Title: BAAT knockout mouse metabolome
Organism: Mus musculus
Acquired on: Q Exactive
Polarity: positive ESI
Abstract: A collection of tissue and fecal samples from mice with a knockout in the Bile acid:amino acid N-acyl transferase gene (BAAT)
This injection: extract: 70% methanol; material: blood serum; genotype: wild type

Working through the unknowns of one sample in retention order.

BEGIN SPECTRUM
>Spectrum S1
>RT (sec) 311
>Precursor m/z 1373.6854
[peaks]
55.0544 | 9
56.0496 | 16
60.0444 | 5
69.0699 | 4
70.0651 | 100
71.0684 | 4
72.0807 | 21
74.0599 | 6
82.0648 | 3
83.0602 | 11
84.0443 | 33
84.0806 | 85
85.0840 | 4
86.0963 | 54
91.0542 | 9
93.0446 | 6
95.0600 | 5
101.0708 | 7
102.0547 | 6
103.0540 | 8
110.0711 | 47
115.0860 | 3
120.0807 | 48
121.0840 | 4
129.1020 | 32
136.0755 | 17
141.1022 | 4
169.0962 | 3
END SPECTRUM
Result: Small ions: 136.0755 C8H10NO+, 129.1020 C6H13N2O+, 120.0807 C8H10N+, 110.0711 C5H8N3+, 103.0540 C8H7+, 102.0547 C4H8NO2+, 101.0708 C4H9N2O+, 93.0446 C5H5N2+, 91.0542 C7H7+, 86.0963 C5H12N+, 84.0806 C5H10N+, 84.0443 C4H6NO+, 83.0602 C4H7N2+, 74.0599 C3H8NO+, 72.0807 C4H10N+, 70.0651 C4H8N+, 60.0444 C2H6NO+, 56.0496 C3H6N+, 55.0544 C4H7+.

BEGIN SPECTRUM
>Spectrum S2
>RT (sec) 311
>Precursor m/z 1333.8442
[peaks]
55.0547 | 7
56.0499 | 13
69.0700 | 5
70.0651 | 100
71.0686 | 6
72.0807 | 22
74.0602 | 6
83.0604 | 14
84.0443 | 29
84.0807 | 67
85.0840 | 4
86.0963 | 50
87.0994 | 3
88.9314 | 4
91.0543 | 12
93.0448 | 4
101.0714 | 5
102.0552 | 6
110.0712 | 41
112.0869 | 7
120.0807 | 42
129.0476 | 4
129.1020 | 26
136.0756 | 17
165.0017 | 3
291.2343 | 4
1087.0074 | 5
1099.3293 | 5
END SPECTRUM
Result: Small ions: 136.0756 C8H10NO+, 129.1020 C6H13N2O+, 120.0807 C8H10N+, 112.0869 C5H10N3+, 110.0712 C5H8N3+, 102.0552 C4H8NO2+, 91.0543 C7H7+, 86.0963 C5H12N+, 84.0807 C5H10N+, 84.0443 C4H6NO+, 83.0604 C4H7N2+, 74.0602 C3H8NO+, 72.0807 C4H10N+, 70.0651 C4H8N+, 69.0700 C5H9+, 56.0499 C3H6N+, 55.0547 C4H7+.

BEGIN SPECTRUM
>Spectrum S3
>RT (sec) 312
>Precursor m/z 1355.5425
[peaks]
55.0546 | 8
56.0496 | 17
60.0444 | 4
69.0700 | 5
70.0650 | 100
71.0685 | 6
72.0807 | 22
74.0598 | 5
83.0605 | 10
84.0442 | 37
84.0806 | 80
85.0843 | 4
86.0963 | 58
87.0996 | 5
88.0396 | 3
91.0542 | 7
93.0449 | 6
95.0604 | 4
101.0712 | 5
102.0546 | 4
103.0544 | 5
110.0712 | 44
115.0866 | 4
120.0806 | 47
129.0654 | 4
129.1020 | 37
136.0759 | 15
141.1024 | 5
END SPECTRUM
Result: Small ions: 136.0759 C8H10NO+, 129.1020 C6H13N2O+, 120.0806 C8H10N+, 110.0712 C5H8N3+, 103.0544 C8H7+, 93.0449 C5H5N2+, 91.0542 C7H7+, 86.0963 C5H12N+, 84.0806 C5H10N+, 84.0442 C4H6NO+, 83.0605 C4H7N2+, 74.0598 C3H8NO+, 72.0807 C4H10N+, 70.0650 C4H8N+, 69.0700 C5H9+, 56.0496 C3H6N+, 55.0546 C4H7+.

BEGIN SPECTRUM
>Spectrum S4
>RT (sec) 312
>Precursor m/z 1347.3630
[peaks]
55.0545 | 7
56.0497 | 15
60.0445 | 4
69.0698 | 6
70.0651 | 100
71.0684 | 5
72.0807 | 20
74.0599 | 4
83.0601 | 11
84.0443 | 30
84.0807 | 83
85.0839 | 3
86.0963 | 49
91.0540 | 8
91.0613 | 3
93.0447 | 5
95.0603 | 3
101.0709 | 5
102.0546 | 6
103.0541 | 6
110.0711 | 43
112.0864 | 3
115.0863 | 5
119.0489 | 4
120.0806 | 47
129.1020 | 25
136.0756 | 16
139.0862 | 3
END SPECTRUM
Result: Small ions: 136.0756 C8H10NO+, 129.1020 C6H13N2O+, 120.0806 C8H10N+, 110.0711 C5H8N3+, 103.0541 C8H7+, 102.0546 C4H8NO2+, 101.0709 C4H9N2O+, 93.0447 C5H5N2+, 91.0540 C7H7+, 86.0963 C5H12N+, 84.0807 C5H10N+, 84.0443 C4H6NO+, 83.0601 C4H7N2+, 72.0807 C4H10N+, 70.0651 C4H8N+, 69.0698 C5H9+, 56.0497 C3H6N+, 55.0545 C4H7+.

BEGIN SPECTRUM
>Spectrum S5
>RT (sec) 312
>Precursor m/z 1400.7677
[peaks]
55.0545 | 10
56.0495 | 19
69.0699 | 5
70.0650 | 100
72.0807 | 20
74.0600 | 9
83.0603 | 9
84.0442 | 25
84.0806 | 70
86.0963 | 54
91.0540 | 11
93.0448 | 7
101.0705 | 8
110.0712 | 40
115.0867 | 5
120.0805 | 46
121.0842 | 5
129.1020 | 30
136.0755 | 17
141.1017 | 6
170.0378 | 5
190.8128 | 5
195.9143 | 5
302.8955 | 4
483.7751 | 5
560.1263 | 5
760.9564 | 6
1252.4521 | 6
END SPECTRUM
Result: Small ions: 141.1017 C7H13N2O+, 136.0755 C8H10NO+, 129.1020 C6H13N2O+, 120.0805 C8H10N+, 110.0712 C5H8N3+, 101.0705 C4H9N2O+, 93.0448 C5H5N2+, 91.0540 C7H7+, 86.0963 C5H12N+, 84.0806 C5H10N+, 84.0442 C4H6NO+, 83.0603 C4H7N2+, 74.0600 C3H8NO+, 72.0807 C4H10N+, 70.0650 C4H8N+, 69.0699 C5H9+, 56.0495 C3H6N+, 55.0545 C4H7+.

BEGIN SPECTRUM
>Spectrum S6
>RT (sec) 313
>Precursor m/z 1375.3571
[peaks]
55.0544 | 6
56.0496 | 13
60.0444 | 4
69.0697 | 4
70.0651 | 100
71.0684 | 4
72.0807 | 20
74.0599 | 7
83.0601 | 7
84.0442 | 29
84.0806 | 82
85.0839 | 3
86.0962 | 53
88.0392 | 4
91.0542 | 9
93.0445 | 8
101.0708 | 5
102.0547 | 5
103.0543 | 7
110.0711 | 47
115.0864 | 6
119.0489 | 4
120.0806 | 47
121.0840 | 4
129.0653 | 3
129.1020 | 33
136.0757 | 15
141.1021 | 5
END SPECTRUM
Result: Small ions: 136.0757 C8H10NO+, 129.1020 C6H13N2O+, 120.0806 C8H10N+, 115.0864 C5H11N2O+, 110.0711 C5H8N3+, 103.0543 C8H7+, 93.0445 C5H5N2+, 91.0542 C7H7+, 86.0962 C5H12N+, 84.0806 C5H10N+, 84.0442 C4H6NO+, 83.0601 C4H7N2+, 74.0599 C3H8NO+, 72.0807 C4H10N+, 70.0651 C4H8N+, 56.0496 C3H6N+, 55.0544 C4H7+.

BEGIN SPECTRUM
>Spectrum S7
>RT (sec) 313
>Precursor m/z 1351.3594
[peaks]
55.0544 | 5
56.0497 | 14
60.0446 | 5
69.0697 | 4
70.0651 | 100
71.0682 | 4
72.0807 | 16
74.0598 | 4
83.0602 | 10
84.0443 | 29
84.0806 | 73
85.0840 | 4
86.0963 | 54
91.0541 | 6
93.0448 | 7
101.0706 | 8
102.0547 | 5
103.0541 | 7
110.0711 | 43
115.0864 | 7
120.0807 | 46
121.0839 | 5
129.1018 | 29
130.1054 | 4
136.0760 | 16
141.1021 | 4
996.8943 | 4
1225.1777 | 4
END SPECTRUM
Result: Small ions: 136.0760 C8H10NO+, 129.1018 C6H13N2O+, 120.0807 C8H10N+, 115.0864 C5H11N2O+, 110.0711 C5H8N3+, 103.0541 C8H7+, 102.0547 C4H8NO2+, 101.0706 C4H9N2O+, 93.0448 C5H5N2+, 91.0541 C7H7+, 86.0963 C5H12N+, 84.0806 C5H10N+, 84.0443 C4H6NO+, 83.0602 C4H7N2+, 72.0807 C4H10N+, 70.0651 C4H8N+, 60.0446 C2H6NO+, 56.0497 C3H6N+, 55.0544 C4H7+.

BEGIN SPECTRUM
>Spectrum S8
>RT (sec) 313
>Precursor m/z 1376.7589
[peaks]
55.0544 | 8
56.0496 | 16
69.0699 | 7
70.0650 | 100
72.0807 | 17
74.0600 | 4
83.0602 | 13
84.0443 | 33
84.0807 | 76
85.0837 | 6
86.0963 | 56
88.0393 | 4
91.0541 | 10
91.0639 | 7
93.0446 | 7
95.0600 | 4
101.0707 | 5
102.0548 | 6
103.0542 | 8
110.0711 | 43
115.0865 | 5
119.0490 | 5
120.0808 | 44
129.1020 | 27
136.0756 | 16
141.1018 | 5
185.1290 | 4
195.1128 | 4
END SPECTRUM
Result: Small ions: 141.1018 C7H13N2O+, 136.0756 C8H10NO+, 129.1020 C6H13N2O+, 120.0808 C8H10N+, 115.0865 C5H11N2O+, 110.0711 C5H8N3+, 103.0542 C8H7+, 102.0548 C4H8NO2+, 93.0446 C5H5N2+, 91.0541 C7H7+, 86.0963 C5H12N+, 84.0807 C5H10N+, 84.0443 C4H6NO+, 83.0602 C4H7N2+, 72.0807 C4H10N+, 70.0650 C4H8N+, 69.0699 C5H9+, 56.0496 C3H6N+, 55.0544 C4H7+.

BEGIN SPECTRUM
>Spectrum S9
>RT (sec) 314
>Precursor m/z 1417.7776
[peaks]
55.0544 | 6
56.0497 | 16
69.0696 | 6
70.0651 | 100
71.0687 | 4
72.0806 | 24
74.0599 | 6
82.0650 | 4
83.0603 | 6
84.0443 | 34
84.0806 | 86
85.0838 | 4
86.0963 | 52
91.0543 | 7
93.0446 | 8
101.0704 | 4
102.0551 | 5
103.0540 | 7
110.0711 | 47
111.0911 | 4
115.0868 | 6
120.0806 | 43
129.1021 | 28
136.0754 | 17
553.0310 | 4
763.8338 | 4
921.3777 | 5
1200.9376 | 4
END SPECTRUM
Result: Small ions: 136.0754 C8H10NO+, 129.1021 C6H13N2O+, 120.0806 C8H10N+, 115.0868 C5H11N2O+, 110.0711 C5H8N3+, 103.0540 C8H7+, 102.0551 C4H8NO2+, 93.0446 C5H5N2+, 91.0543 C7H7+, 86.0963 C5H12N+, 84.0806 C5H10N+, 84.0443 C4H6NO+, 83.0603 C4H7N2+, 74.0599 C3H8NO+, 72.0806 C4H10N+, 70.0651 C4H8N+, 69.0696 C5H9+, 56.0497 C3H6N+, 55.0544 C4H7+.

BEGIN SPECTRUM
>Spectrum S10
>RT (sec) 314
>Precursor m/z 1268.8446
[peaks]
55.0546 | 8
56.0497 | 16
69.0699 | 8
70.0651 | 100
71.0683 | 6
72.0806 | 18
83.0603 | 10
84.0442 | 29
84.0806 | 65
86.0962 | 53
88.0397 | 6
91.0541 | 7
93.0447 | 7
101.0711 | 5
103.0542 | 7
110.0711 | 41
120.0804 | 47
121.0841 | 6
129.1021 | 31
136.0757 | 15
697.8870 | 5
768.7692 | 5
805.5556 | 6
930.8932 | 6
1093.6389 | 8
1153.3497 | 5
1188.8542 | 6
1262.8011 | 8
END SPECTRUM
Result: Small ions: 136.0757 C8H10NO+, 129.1021 C6H13N2O+, 120.0804 C8H10N+, 110.0711 C5H8N3+, 103.0542 C8H7+, 101.0711 C4H9N2O+, 93.0447 C5H5N2+, 91.0541 C7H7+, 88.0397 C3H6NO2+, 86.0962 C5H12N+, 84.0806 C5H10N+, 84.0442 C4H6NO+, 83.0603 C4H7N2+, 72.0806 C4H10N+, 70.0651 C4H8N+, 69.0699 C5H9+, 56.0497 C3H6N+, 55.0546 C4H7+.

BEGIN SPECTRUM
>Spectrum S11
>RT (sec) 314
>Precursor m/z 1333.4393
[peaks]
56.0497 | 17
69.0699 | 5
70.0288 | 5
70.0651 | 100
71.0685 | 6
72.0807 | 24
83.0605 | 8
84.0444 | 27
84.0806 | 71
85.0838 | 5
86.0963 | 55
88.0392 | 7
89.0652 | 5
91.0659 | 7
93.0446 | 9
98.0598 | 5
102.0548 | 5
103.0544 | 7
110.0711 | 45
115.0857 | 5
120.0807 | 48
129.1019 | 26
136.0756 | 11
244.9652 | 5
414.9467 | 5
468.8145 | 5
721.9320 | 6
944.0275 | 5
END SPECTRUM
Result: Small ions: 136.0756 C8H10NO+, 129.1019 C6H13N2O+, 120.0807 C8H10N+, 110.0711 C5H8N3+, 103.0544 C8H7+, 102.0548 C4H8NO2+, 93.0446 C5H5N2+, 88.0392 C3H6NO2+, 86.0963 C5H12N+, 84.0806 C5H10N+, 84.0444 C4H6NO+, 83.0605 C4H7N2+, 72.0807 C4H10N+, 70.0651 C4H8N+, 56.0497 C3H6N+.

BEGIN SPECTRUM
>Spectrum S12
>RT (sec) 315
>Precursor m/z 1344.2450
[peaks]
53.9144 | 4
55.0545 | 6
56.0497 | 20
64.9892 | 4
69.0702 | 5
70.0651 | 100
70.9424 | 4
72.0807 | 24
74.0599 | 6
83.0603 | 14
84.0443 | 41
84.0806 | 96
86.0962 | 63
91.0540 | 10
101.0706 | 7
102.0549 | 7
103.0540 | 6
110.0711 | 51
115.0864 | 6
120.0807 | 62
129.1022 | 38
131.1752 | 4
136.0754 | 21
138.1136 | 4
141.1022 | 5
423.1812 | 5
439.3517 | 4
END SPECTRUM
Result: Small ions: 136.0754 C8H10NO+, 129.1022 C6H13N2O+, 120.0807 C8H10N+, 115.0864 C5H11N2O+, 110.0711 C5H8N3+, 103.0540 C8H7+, 102.0549 C4H8NO2+, 101.0706 C4H9N2O+, 91.0540 C7H7+, 86.0962 C5H12N+, 84.0806 C5H10N+, 84.0443 C4H6NO+, 83.0603 C4H7N2+, 74.0599 C3H8NO+, 72.0807 C4H10N+, 70.0651 C4H8N+, 69.0702 C5H9+, 56.0497 C3H6N+, 55.0545 C4H7+.

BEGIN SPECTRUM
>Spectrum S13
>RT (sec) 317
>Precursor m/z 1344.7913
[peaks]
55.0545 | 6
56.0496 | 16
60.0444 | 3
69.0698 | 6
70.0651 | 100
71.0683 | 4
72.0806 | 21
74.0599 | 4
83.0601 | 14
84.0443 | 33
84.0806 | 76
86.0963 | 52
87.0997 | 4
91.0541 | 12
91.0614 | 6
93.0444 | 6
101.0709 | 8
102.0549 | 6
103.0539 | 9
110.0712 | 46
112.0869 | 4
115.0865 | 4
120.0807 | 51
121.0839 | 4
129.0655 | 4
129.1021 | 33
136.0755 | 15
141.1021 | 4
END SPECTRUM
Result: Small ions: 136.0755 C8H10NO+, 129.1021 C6H13N2O+, 120.0807 C8H10N+, 110.0712 C5H8N3+, 103.0539 C8H7+, 102.0549 C4H8NO2+, 101.0709 C4H9N2O+, 93.0444 C5H5N2+, 91.0541 C7H7+, 86.0963 C5H12N+, 84.0806 C5H10N+, 84.0443 C4H6NO+, 83.0601 C4H7N2+, 72.0806 C4H10N+, 70.0651 C4H8N+, 69.0698 C5H9+, 56.0496 C3H6N+, 55.0545 C4H7+.

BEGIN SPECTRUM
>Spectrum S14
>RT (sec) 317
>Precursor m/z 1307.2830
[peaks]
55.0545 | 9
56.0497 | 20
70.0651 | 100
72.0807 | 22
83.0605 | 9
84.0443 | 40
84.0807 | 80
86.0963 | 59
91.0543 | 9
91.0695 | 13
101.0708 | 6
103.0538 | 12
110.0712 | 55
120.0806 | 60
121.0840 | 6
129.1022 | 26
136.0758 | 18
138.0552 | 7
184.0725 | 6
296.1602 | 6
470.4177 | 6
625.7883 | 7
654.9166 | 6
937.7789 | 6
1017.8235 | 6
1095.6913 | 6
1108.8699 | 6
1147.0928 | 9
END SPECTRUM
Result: Small ions: 138.0552 C7H8NO2+, 136.0758 C8H10NO+, 129.1022 C6H13N2O+, 120.0806 C8H10N+, 110.0712 C5H8N3+, 103.0538 C8H7+, 101.0708 C4H9N2O+, 91.0543 C7H7+, 86.0963 C5H12N+, 84.0807 C5H10N+, 84.0443 C4H6NO+, 83.0605 C4H7N2+, 72.0807 C4H10N+, 70.0651 C4H8N+, 56.0497 C3H6N+, 55.0545 C4H7+.

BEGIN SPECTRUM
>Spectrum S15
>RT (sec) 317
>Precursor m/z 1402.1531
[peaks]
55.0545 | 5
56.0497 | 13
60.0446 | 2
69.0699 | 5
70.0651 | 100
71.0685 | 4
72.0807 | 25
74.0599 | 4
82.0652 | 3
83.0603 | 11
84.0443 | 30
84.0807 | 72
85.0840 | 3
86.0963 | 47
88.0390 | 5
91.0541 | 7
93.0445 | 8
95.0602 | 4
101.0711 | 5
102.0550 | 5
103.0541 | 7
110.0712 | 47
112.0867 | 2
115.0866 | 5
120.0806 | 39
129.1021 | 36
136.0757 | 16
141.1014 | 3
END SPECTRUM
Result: Small ions: 136.0757 C8H10NO+, 129.1021 C6H13N2O+, 120.0806 C8H10N+, 110.0712 C5H8N3+, 103.0541 C8H7+, 102.0550 C4H8NO2+, 101.0711 C4H9N2O+, 93.0445 C5H5N2+, 91.0541 C7H7+, 86.0963 C5H12N+, 84.0807 C5H10N+, 84.0443 C4H6NO+, 83.0603 C4H7N2+, 72.0807 C4H10N+, 70.0651 C4H8N+, 69.0699 C5H9+, 56.0497 C3H6N+, 55.0545 C4H7+.

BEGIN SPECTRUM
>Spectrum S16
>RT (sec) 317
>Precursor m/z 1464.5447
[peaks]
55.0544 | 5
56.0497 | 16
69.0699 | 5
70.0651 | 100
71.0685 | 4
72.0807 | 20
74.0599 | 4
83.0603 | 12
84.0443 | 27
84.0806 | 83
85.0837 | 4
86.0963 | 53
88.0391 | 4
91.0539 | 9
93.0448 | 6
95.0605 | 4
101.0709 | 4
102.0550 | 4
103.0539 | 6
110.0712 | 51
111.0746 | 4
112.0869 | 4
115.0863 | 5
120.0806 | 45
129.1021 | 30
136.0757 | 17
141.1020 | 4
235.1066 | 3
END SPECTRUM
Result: Small ions: 136.0757 C8H10NO+, 129.1021 C6H13N2O+, 120.0806 C8H10N+, 115.0863 C5H11N2O+, 110.0712 C5H8N3+, 103.0539 C8H7+, 93.0448 C5H5N2+, 91.0539 C7H7+, 86.0963 C5H12N+, 84.0806 C5H10N+, 84.0443 C4H6NO+, 83.0603 C4H7N2+, 72.0807 C4H10N+, 70.0651 C4H8N+, 69.0699 C5H9+, 56.0497 C3H6N+, 55.0544 C4H7+.

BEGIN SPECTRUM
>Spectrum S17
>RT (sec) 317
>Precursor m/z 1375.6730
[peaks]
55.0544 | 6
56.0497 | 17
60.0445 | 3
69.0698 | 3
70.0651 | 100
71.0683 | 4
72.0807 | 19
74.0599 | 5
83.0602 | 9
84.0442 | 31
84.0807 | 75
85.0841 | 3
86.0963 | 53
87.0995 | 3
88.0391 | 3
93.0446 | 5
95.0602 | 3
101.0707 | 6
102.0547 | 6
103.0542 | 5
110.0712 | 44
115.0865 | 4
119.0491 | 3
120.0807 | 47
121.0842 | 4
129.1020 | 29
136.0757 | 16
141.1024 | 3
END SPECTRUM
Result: Small ions: 136.0757 C8H10NO+, 129.1020 C6H13N2O+, 120.0807 C8H10N+, 110.0712 C5H8N3+, 102.0547 C4H8NO2+, 101.0707 C4H9N2O+, 93.0446 C5H5N2+, 86.0963 C5H12N+, 84.0807 C5H10N+, 84.0442 C4H6NO+, 83.0602 C4H7N2+, 74.0599 C3H8NO+, 72.0807 C4H10N+, 70.0651 C4H8N+, 56.0497 C3H6N+, 55.0544 C4H7+.

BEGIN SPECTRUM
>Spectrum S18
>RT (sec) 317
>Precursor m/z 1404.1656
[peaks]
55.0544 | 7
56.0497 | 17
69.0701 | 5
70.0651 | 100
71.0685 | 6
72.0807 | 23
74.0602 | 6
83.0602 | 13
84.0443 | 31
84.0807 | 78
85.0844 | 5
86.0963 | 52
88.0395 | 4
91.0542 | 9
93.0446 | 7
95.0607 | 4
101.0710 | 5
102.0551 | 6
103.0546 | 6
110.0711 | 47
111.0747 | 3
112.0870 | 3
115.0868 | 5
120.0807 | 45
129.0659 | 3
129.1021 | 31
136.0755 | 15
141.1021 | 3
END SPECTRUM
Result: Small ions: 136.0755 C8H10NO+, 129.1021 C6H13N2O+, 120.0807 C8H10N+, 115.0868 C5H11N2O+, 110.0711 C5H8N3+, 103.0546 C8H7+, 102.0551 C4H8NO2+, 93.0446 C5H5N2+, 91.0542 C7H7+, 86.0963 C5H12N+, 84.0807 C5H10N+, 84.0443 C4H6NO+, 83.0602 C4H7N2+, 74.0602 C3H8NO+, 72.0807 C4H10N+, 70.0651 C4H8N+, 69.0701 C5H9+, 56.0497 C3H6N+, 55.0544 C4H7+.

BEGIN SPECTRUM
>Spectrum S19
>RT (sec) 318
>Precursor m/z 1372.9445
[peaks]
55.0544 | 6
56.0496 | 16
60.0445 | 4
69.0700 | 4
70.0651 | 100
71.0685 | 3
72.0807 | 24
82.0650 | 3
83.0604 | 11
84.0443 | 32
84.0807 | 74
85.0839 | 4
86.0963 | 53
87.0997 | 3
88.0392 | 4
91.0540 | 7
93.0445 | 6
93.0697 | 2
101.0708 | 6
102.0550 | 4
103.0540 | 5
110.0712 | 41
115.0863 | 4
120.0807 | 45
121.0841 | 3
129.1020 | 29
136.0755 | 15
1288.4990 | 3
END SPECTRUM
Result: Small ions: 136.0755 C8H10NO+, 129.1020 C6H13N2O+, 120.0807 C8H10N+, 110.0712 C5H8N3+, 103.0540 C8H7+, 101.0708 C4H9N2O+, 93.0445 C5H5N2+, 91.0540 C7H7+, 86.0963 C5H12N+, 84.0807 C5H10N+, 84.0443 C4H6NO+, 83.0604 C4H7N2+, 72.0807 C4H10N+, 70.0651 C4H8N+, 56.0496 C3H6N+, 55.0544 C4H7+.
